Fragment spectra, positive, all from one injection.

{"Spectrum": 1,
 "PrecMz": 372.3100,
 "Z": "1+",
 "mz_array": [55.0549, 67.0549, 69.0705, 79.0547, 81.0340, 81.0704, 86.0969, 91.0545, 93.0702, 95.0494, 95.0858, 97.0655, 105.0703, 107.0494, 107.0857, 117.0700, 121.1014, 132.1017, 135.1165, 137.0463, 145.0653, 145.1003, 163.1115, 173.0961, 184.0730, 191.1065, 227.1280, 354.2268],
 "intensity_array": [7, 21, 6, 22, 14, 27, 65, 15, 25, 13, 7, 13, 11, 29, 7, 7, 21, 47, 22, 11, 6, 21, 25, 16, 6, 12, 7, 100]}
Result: Tentative composition C21H42NO4+. A better scan would help confirm this. Retention time: 5.5 min.
Peak assignments: 55.0549: C4H7+; 67.0549: C5H7+; 69.0705: C5H9+; 79.0547: C6H7+; 81.0340: C5H5O+; 81.0704: C6H9+; 86.0969: C5H12N+; 91.0545: C7H7+; 93.0702: C7H9+; 95.0494: C6H7O+; 95.0858: C7H11+; 97.0655: C6H9O+; 105.0703: C8H9+; 107.0494: C7H7O+; 107.0857: C8H11+; 117.0700: C9H9+; 121.1014: C9H13+; 132.1017: C6H14NO2+; 135.1165: C10H15+; 145.0653: C10H9O+; 145.1003: C11H13+; 163.1115: C11H15O+; 173.0961: C12H13O+ (loss of C9H29NO3); 191.1065: C12H15O2+ (loss of C9H27NO2)

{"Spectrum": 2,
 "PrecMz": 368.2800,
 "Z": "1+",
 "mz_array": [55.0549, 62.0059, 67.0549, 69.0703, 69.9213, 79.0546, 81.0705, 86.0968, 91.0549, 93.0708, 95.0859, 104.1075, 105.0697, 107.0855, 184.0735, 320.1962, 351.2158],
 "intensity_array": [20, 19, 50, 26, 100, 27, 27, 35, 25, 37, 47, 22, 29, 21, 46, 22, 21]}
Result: Low-mass fragments fit 104.1075 C5H14NO+, 95.0859 C7H11+, 93.0708 C7H9+, 91.0549 C7H7+, 86.0968 C5H12N+, 81.0705 C6H9+, 79.0546 C6H7+, 69.0703 C5H9+, 67.0549 C5H7+, 55.0549 C4H7+. Possible markers: 104.1075 (choline), 91.0549 (benzyl or tropylium). Retention time: 5.5 min.

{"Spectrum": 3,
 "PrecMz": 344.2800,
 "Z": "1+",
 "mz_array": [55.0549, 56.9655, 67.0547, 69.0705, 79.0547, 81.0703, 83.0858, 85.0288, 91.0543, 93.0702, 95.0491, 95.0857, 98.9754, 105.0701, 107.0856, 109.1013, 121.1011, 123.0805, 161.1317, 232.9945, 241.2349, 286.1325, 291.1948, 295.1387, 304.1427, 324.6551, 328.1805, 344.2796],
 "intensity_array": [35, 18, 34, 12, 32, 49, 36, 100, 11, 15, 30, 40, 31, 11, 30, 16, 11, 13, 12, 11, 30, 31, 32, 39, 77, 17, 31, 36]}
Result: Tentative composition C19H38NO4+. Retention time: 5.5 min.
Peak assignments: 55.0549: C4H7+; 67.0547: C5H7+; 69.0705: C5H9+; 79.0547: C6H7+; 81.0703: C6H9+; 83.0858: C6H11+; 85.0288: C4H5O2+; 91.0543: C7H7+; 93.0702: C7H9+; 95.0491: C6H7O+; 95.0857: C7H11+; 105.0701: C8H9+; 107.0856: C8H11+; 109.1013: C8H13+; 121.1011: C9H13+; 123.0805: C8H11O+; 161.1317: C12H17+ (loss of C7H21NO4); 344.2796: C19H38NO4+ (precursor)

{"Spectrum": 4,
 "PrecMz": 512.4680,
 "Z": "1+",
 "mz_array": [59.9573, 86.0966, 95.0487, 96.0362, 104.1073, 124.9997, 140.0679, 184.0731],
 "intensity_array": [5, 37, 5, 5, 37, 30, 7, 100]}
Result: Low-mass fragments fit 104.1073 C5H14NO+, 86.0966 C5H12N+. Possible markers: 104.1073 (choline). Retention time: 5.5 min.

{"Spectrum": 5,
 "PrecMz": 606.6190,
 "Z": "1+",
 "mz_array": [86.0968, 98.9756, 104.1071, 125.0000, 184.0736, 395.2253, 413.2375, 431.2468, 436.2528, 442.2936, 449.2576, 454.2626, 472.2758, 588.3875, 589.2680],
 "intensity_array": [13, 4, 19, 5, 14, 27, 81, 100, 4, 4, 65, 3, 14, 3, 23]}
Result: Low-mass fragments fit 104.1071 C5H14NO+, 86.0968 C5H12N+. Possible markers: 104.1071 (choline). Retention time: 5.5 min.

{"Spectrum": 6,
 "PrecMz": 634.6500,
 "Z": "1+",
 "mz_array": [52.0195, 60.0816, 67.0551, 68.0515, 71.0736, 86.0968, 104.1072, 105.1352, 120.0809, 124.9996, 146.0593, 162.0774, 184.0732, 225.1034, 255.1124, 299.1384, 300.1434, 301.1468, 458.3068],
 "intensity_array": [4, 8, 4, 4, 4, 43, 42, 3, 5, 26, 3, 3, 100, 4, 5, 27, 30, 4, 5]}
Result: Low-mass fragments fit 104.1072 C5H14NO+, 86.0968 C5H12N+, 60.0816 C3H10N+. Possible markers: 104.1072 (choline). Retention time: 5.5 min.

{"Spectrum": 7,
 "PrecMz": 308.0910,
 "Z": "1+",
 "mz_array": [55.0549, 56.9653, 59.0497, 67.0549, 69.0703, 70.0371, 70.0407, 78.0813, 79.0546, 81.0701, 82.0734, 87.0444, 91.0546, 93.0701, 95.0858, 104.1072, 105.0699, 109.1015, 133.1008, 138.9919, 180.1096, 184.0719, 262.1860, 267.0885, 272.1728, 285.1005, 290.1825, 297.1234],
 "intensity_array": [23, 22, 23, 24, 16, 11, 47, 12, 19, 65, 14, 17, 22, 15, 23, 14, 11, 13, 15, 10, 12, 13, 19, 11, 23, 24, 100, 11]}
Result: Low-mass fragments fit 109.1015 C8H13+, 104.1072 C5H14NO+, 95.0858 C7H11+, 93.0701 C7H9+, 91.0546 C7H7+, 87.0444 C4H7O2+, 81.0701 C6H9+, 79.0546 C6H7+, 69.0703 C5H9+, 67.0549 C5H7+, 59.0497 C3H7O+, 55.0549 C4H7+. Possible markers: 91.0546 (benzyl or tropylium). Retention time: 5.5 min.

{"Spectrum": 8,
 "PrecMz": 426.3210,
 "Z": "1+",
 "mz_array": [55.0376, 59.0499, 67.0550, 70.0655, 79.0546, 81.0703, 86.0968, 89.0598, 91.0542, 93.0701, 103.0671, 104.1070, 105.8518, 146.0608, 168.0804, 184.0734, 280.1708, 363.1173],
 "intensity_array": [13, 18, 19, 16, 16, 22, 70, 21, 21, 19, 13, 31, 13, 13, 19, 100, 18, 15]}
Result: Low-mass fragments fit 104.1070 C5H14NO+, 93.0701 C7H9+, 89.0598 C4H9O2+, 86.0968 C5H12N+, 81.0703 C6H9+, 79.0546 C6H7+, 70.0655 C4H8N+, 67.0550 C5H7+, 59.0499 C3H7O+. Possible markers: 104.1070 (choline), 89.0598 (polyethylene glycol unit), 70.0655 (proline immonium). Retention time: 5.5 min.

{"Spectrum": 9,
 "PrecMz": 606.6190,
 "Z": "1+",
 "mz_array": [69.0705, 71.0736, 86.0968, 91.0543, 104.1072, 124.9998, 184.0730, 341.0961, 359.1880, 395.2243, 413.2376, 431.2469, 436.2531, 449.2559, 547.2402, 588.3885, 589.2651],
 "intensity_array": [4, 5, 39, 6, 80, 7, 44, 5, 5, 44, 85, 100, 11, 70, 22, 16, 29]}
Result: Low-mass fragments fit 104.1072 C5H14NO+, 91.0543 C7H7+, 86.0968 C5H12N+. Possible markers: 104.1072 (choline). Retention time: 5.5 min.

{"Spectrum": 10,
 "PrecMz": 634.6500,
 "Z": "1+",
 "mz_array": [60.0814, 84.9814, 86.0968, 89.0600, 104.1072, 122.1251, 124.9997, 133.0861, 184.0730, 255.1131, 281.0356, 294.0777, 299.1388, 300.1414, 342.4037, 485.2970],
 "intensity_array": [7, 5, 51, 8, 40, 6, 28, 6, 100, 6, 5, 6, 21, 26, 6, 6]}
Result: Low-mass fragments fit 104.1072 C5H14NO+, 89.0600 C4H9O2+, 86.0968 C5H12N+, 60.0814 C3H10N+. Possible markers: 104.1072 (choline). Retention time: 5.5 min.

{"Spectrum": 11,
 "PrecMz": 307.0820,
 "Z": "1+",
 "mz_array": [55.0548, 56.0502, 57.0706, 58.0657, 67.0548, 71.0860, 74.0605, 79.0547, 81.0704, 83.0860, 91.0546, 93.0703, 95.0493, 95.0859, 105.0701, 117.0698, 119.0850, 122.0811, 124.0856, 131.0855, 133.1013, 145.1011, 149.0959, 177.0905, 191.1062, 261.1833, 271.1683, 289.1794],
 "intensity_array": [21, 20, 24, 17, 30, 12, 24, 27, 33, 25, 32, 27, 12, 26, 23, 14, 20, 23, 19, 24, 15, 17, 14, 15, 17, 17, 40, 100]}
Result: Tentative composition C15H15O7+. This spectrum alone may not be enough to confirm it. Retention time: 5.5 min.
Peak assignments: 55.0548: C4H7+; 57.0706: C4H9+; 67.0548: C5H7+; 79.0547: C6H7+; 81.0704: C6H9+; 91.0546: C7H7+; 93.0703: C7H9+; 95.0493: C6H7O+; 95.0859: C7H11+; 105.0701: C8H9+; 117.0698: C9H9+ (loss of C6H6O7); 119.0850: C9H11+ (loss of C6H4O7); 131.0855: C10H11+ (loss of C5H4O7); 145.1011: C11H13+ (loss of C4H2O7); 177.0905: C11H13O2+ (loss of C4H2O5); 191.1062: C12H15O2+ (loss of C3O5)

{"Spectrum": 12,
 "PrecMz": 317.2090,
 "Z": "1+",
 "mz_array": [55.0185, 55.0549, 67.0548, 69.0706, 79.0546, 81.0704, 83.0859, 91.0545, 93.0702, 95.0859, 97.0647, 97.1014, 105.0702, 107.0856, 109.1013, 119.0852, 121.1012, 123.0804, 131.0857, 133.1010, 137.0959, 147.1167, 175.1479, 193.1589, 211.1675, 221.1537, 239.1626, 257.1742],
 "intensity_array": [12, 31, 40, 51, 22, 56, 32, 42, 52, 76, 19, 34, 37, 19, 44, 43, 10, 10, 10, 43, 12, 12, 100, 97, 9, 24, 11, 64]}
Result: Ion C20H29O3+, likely [M+H]+ of C20H28O3; structure open. A better scan would help confirm this. Retention time: 5.6 min.
Peak assignments: 55.0185: C3H3O+; 55.0549: C4H7+; 67.0548: C5H7+; 69.0706: C5H9+; 79.0546: C6H7+; 81.0704: C6H9+; 83.0859: C6H11+; 91.0545: C7H7+; 93.0702: C7H9+; 95.0859: C7H11+; 97.0647: C6H9O+; 97.1014: C7H13+; 105.0702: C8H9+; 107.0856: C8H11+; 109.1013: C8H13+; 119.0852: C9H11+ (loss of C11H18O3); 121.1012: C9H13+ (loss of C11H16O3); 123.0804: C8H11O+ (loss of C12H18O2); 131.0857: C10H11+ (loss of C10H18O3); 133.1010: C10H13+ (loss of C10H16O3); 137.0959: C9H13O+ (loss of C11H16O2); 147.1167: C11H15+ (loss of C9H14O3); 175.1479: C13H19+ (loss of C7H10O3); 193.1589: C13H21O+ (loss of C7H8O2); 221.1537: C14H21O2+ (loss of C6H8O); 239.1626: C14H23O3+ (loss of C6H6)

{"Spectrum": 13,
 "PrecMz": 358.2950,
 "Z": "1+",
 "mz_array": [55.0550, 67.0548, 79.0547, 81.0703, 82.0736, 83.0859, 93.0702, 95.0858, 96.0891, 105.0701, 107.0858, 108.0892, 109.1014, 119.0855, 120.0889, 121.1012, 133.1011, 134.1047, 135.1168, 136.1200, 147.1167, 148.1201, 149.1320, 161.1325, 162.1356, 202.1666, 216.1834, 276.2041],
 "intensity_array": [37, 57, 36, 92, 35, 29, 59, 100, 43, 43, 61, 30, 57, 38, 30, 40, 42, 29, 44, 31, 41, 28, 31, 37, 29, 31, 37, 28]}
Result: Tentative composition C20H40NO4+. A better scan would help confirm this. Retention time: 5.6 min.
Peak assignments: 55.0550: C4H7+; 67.0548: C5H7+; 79.0547: C6H7+; 81.0703: C6H9+; 83.0859: C6H11+; 93.0702: C7H9+; 95.0858: C7H11+; 105.0701: C8H9+; 107.0858: C8H11+; 109.1014: C8H13+; 119.0855: C9H11+; 121.1012: C9H13+; 133.1011: C10H13+; 135.1168: C10H15+; 147.1167: C11H15+; 149.1320: C11H17+; 161.1325: C12H17+ (loss of C8H23NO4)

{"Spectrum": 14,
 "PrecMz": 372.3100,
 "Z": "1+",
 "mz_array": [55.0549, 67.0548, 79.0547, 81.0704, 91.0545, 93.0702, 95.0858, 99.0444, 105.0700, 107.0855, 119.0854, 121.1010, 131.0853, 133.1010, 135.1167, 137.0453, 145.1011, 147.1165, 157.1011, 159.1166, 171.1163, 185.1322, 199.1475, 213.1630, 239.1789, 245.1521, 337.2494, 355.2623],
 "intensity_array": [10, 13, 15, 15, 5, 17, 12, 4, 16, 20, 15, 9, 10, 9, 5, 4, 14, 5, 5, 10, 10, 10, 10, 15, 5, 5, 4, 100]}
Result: Tentative composition C21H42NO4+. A better scan would help confirm this. Retention time: 5.6 min.
Peak assignments: 55.0549: C4H7+; 67.0548: C5H7+; 79.0547: C6H7+; 81.0704: C6H9+; 91.0545: C7H7+; 93.0702: C7H9+; 95.0858: C7H11+; 99.0444: C5H7O2+; 105.0700: C8H9+; 107.0855: C8H11+; 119.0854: C9H11+; 121.1010: C9H13+; 131.0853: C10H11+; 133.1010: C10H13+; 135.1167: C10H15+; 145.1011: C11H13+; 147.1165: C11H15+; 157.1011: C12H13+; 159.1166: C12H15+; 171.1163: C13H15+; 185.1322: C14H17+ (loss of C7H25NO4); 199.1475: C15H19+ (loss of C6H23NO4)

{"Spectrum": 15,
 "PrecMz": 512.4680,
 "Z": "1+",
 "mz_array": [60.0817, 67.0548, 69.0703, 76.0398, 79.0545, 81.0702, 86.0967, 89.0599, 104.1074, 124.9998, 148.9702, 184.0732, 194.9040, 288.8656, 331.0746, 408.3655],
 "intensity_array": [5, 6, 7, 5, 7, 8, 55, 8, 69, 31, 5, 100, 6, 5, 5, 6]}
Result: Low-mass fragments fit 104.1074 C5H14NO+, 89.0599 C4H9O2+, 86.0967 C5H12N+, 81.0702 C6H9+, 79.0545 C6H7+, 69.0703 C5H9+, 67.0548 C5H7+. Possible markers: 104.1074 (choline). Retention time: 5.6 min.

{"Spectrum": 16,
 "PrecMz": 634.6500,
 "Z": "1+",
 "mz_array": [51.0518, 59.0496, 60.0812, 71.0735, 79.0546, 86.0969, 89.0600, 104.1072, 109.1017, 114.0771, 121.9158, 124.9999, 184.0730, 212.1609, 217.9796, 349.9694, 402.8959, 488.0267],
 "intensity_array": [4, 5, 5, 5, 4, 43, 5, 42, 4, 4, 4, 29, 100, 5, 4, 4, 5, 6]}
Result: Low-mass fragments fit 104.1072 C5H14NO+, 86.0969 C5H12N+. Possible markers: 104.1072 (choline). Retention time: 5.6 min.

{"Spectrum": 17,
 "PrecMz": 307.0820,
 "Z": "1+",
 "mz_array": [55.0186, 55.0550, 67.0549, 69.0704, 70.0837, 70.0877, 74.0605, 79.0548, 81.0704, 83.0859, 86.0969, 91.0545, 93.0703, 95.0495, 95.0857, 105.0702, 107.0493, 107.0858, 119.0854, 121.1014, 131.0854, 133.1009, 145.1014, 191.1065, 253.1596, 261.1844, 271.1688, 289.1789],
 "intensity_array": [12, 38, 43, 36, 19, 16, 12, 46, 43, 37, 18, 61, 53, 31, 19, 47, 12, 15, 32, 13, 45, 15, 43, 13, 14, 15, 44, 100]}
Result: Low-mass fragments fit 145.1014 C11H13+, 121.1014 C9H13+, 107.0858 C8H11+, 105.0702 C8H9+, 95.0857 C7H11+, 93.0703 C7H9+, 91.0545 C7H7+, 86.0969 C5H12N+, 83.0859 C6H11+, 81.0704 C6H9+, 79.0548 C6H7+, 74.0605 C3H8NO+, 69.0704 C5H9+, 67.0549 C5H7+, 55.0550 C4H7+, 55.0186 C3H3O+. Possible markers: 91.0545 (benzyl or tropylium), 86.0969 (leucine or isoleucine immonium). Retention time: 5.6 min.

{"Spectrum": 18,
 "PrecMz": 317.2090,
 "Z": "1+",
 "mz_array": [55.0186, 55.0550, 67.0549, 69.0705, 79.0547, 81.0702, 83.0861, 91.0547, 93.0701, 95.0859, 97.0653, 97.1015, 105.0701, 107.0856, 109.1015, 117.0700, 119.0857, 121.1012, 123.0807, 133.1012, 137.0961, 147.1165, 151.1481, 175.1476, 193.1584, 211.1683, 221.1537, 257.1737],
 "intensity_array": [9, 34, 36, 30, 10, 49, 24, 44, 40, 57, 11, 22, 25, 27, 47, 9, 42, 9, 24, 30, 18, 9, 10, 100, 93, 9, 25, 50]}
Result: Tentative composition C20H29O3+. A better scan would help confirm this. Retention time: 5.6 min.
Peak assignments: 55.0186: C3H3O+; 55.0550: C4H7+; 67.0549: C5H7+; 69.0705: C5H9+; 79.0547: C6H7+; 81.0702: C6H9+; 83.0861: C6H11+; 91.0547: C7H7+; 93.0701: C7H9+; 95.0859: C7H11+; 97.0653: C6H9O+; 97.1015: C7H13+; 105.0701: C8H9+; 107.0856: C8H11+; 109.1015: C8H13+; 117.0700: C9H9+; 119.0857: C9H11+ (loss of C11H18O3); 121.1012: C9H13+ (loss of C11H16O3); 123.0807: C8H11O+ (loss of C12H18O2); 133.1012: C10H13+ (loss of C10H16O3); 137.0961: C9H13O+ (loss of C11H16O2); 147.1165: C11H15+ (loss of C9H14O3); 151.1481: C11H19+ (loss of C9H10O3); 175.1476: C13H19+ (loss of C7H10O3); 193.1584: C13H21O+ (loss of C7H8O2); 211.1683: C13H23O2+ (loss of C7H6O); 221.1537: C14H21O2+ (loss of C6H8O)

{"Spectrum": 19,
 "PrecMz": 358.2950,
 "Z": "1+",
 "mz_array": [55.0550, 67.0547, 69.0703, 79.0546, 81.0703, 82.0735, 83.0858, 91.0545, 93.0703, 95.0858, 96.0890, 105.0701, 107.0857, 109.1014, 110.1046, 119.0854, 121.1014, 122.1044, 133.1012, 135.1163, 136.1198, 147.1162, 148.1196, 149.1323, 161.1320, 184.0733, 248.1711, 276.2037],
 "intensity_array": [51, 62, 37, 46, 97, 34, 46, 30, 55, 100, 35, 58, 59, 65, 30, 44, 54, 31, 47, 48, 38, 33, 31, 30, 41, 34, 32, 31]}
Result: Ranked ion formulas (unconfirmed): C20H40NO4+ 0.62. Under C20H40NO4+: peaks explained: 161.1320 C12H17+, 149.1323 C11H17+, 147.1162 C11H15+, 135.1163 C10H15+, 133.1012 C10H13+, 121.1014 C9H13+, 119.0854 C9H11+, 109.1014 C8H13+, 107.0857 C8H11+, 105.0701 C8H9+, 95.0858 C7H11+, 93.0703 C7H9+, 91.0545 C7H7+, 83.0858 C6H11+, 81.0703 C6H9+, 79.0546 C6H7+, 69.0703 C5H9+, 67.0547 C5H7+, 55.0550 C4H7+. Retention time: 5.6 min.

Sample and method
Species: Papio
Acquired on: Q Exactive
Preparation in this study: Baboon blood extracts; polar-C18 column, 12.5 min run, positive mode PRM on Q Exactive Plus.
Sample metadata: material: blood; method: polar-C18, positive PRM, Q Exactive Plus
Dataset: Massive UTEP BB Pos PRM 04192019
